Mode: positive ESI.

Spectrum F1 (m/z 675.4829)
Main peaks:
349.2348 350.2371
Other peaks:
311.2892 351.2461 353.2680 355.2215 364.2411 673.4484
Best ion formula, uncertain: C38H68NaO8+. RT = 481 s

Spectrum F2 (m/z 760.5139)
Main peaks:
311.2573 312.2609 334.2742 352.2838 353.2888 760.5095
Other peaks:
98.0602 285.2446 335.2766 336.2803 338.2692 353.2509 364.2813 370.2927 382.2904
Tentatively CCCCCCC=CCCCCCCCC(=O)OCC(O)COP(=O)(O)OCC(NC(=O)CCCCCCCC=CCCCCCCCC)C(=O)O or a related isomer (C40H74NO10P, [M+H]+). Likely class: Glycerophospholipids. RT = 520 s.
Assigned peaks: 98.0602 C5H8NO+ | 311.2573 C19H35O3+ | 334.2742 C21H36NO2+ | 338.2692 C20H36NO3+ | 352.2838 C21H38NO3+ | 353.2509 C17H37O7+ | 370.2927 C21H40NO4+ | 760.5095 C40H75NO10P+ precursor
Chance of each structure for C40H74NO10P [M+H]+: CCCCCCC=CCCCCCCCC(=O)OCC(O)COP(=O)(O)OCC(NC(=O)CCCCCCCC=CCCCCCCCC)C(=O)O: 0.69 | something else: 0.31

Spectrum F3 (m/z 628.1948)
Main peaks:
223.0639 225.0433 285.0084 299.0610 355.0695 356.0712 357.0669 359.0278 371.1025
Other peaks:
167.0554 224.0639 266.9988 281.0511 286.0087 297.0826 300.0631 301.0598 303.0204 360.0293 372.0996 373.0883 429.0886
Likely siloxane background ion. RT = 542 s

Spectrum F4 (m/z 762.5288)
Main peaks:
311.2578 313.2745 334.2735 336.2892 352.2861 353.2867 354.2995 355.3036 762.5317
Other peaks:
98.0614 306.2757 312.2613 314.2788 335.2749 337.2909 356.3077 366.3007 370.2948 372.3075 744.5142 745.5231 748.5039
Tentatively CCCCCCCCC=CCCCCCCCC(=O)NC(COP(=O)(O)OCC(O)COC(=O)CCCCCCCCCCCCCCC)C(=O)O or a related isomer (C40H76NO10P, [M+H]+). Likely class: Glycerophospholipids. RT = 543 s.
Assigned peaks: 311.2578 C19H35O3+ | 313.2745 C19H37O3+ | 334.2735 C21H36NO2+ | 336.2892 C21H38NO2+ | 352.2861 C21H38NO3+ | 354.2995 C21H40NO3+ | 366.3007 C22H40NO3+ | 370.2948 C21H40NO4+ | 744.5142 C40H75NO9P+ loss of H2O | 762.5317 C40H77NO10P+ precursor
Chance of each structure for C40H76NO10P [M+H]+: CCCCCCCCC=CCCCCCCCC(=O)NC(COP(=O)(O)OCC(O)COC(=O)CCCCCCCCCCCCCCC)C(=O)O: 0.57 | something else: 0.43

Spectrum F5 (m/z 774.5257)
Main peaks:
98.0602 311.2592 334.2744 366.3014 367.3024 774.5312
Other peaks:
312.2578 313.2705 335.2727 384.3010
Likely CCCCCCC=CCCCCCCCC(=O)OCC(O)COP(=O)(O)OCC(NC(=O)CCCCCCCC=CCCCCCCCCC)C(=O)O or a close isomer (C41H76NO10P, [M+H]+). RT = 549 s.
Assigned peaks: 98.0602 C5H8NO+ | 311.2592 C19H35O3+ | 334.2744 C21H36NO2+ | 335.2727 C25H35+ | 366.3014 C22H40NO3+ | 774.5312 C41H77NO10P+ precursor
Chance of each structure for C41H76NO10P [M+H]+: CCCCCCC=CCCCCCCCC(=O)OCC(O)COP(=O)(O)OCC(NC(=O)CCCCCCCC=CCCCCCCCCC)C(=O)O: 0.72 | something else: 0.28

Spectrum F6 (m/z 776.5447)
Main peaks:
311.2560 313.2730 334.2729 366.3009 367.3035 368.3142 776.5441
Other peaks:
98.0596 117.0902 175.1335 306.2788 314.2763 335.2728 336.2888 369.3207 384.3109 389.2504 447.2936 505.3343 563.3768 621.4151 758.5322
Tentatively CCCCCCCCCC=CCCCCCCCC(=O)NC(COP(=O)(O)OCC(O)COC(=O)CCCCCCCCCCCCCCC)C(=O)O or a related isomer (C41H78NO10P, [M+H]+). Likely class: Glycerophospholipids. RT = 576 s.
Assigned peaks: 98.0596 C5H8NO+ | 117.0902 C6H13O2+ | 175.1335 C9H19O3+ | 306.2788 C20H36NO+ | 311.2560 C19H35O3+ | 313.2730 C19H37O3+ | 334.2729 C21H36NO2+ | 335.2728 C25H35+ | 336.2888 C21H38NO2+ | 366.3009 C22H40NO3+ | 368.3142 C22H42NO3+ | 384.3109 C22H42NO4+ | 621.4151 C32H62O9P+ loss of C9H17NO | 776.5441 C41H79NO10P+ precursor
Chance of each structure for C41H78NO10P [M+H]+: CCCCCCCCCC=CCCCCCCCC(=O)NC(COP(=O)(O)OCC(O)COC(=O)CCCCCCCCCCCCCCC)C(=O)O: 0.55 | something else: 0.45

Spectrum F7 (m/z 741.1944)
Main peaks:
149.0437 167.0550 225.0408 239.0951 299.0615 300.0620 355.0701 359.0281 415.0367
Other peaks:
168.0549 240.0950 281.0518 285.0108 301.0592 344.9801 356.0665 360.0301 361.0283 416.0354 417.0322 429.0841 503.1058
Likely siloxane background ion. RT = 601 s

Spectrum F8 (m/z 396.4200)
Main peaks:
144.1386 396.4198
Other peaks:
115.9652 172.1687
Likely formula C26H53NO ([M+H]+, ion C26H54NO+). RT = 621 s.
Assigned peaks: 144.1386 C8H18NO+ | 172.1687 C10H22NO+ | 396.4198 C26H54NO+ precursor
Chance of each structure for C26H53NO [M+H]+: N-octadecyloctanamide, CCCCCCCCCCCCCCCCCCNC(=O)CCCCCCC: 0.18 | CCCCCCCCCCCCCCCCCCNC(=O)C(CCC)CCC (in silico): 0.03 | something else: 0.79

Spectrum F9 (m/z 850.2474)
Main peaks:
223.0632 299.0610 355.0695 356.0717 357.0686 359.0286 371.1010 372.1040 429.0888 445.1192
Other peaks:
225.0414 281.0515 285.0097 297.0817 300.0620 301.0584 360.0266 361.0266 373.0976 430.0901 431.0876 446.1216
Likely siloxane background ion. RT = 627 s

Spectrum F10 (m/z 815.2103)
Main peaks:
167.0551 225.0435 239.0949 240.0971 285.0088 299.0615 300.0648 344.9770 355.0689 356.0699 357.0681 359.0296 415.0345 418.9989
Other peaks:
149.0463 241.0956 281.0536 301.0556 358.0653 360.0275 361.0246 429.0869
Likely siloxane background ion. RT = 628 s

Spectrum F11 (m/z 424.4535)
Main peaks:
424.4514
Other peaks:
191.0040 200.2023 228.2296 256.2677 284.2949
Likely formula C28H57NO ([M+H]+, ion C28H58NO+). RT = 651 s

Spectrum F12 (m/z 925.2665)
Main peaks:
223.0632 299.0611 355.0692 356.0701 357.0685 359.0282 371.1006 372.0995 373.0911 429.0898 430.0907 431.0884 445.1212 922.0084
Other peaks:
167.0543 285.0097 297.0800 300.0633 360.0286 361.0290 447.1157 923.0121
Likely siloxane background ion. RT = 655 s

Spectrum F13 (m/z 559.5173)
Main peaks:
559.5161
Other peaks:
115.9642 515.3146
The ion is C34H68N2NaO2+. This ion alone may not settle the call. RT = 680 s

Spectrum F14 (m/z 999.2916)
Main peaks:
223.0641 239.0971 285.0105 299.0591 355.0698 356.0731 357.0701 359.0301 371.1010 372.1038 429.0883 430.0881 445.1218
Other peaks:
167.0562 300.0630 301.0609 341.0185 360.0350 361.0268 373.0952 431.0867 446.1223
Likely siloxane background ion. RT = 691 s

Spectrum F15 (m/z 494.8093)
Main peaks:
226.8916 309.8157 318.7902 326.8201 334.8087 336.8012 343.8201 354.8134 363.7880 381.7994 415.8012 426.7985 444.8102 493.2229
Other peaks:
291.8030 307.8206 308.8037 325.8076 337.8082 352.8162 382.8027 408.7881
Likely inorganic or metal-containing ion. RT = 725 s

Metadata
Organism: Leptospira
Mass spectrometer: maXis
Medium: medium with vitamin B12
Strain: V10
Method: C18 LC-MS/MS positive mode, maXis
Dataset: Leptospira-media-test
Tags: Leptospira media
